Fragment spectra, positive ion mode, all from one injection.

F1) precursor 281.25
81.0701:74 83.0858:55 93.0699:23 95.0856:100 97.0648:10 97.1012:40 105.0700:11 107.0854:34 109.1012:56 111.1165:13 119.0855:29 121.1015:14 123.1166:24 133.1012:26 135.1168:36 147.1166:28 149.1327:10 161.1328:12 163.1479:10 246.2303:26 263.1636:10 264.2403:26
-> Small ions: 81.0701 C6H9+. No formula scored well. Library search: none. RT 10.1 min.

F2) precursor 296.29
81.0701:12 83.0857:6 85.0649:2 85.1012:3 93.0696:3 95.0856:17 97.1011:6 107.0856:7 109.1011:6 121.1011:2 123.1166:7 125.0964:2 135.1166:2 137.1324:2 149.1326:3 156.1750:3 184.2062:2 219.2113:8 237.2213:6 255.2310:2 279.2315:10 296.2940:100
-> Small ions: 95.0856 C7H11+, 93.0696 C7H9+, 85.1012 C6H13+, 85.0649 C5H9O+, 83.0857 C6H11+, 81.0701 C6H9+. No formula scored well. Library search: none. RT 10.2 min.

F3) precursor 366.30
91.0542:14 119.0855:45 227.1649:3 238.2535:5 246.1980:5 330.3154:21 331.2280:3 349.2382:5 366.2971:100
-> Small ions: 119.0855 C9H11+, 91.0542 C7H7+. Often a marker: 91.0542 (benzyl or tropylium); isomers are possible. No formula scored well. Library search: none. RT 10.1 min.

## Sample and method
Source given for the study: environmental samples
MS platform: Q Exactive
Preparation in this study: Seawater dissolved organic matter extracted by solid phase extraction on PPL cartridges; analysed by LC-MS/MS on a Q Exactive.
This injection: setting: coral reef; material: coral reef seawater dissolved organic matter; extract: PPL solid phase extraction
Study: Coral Reef DOM - HRAMP
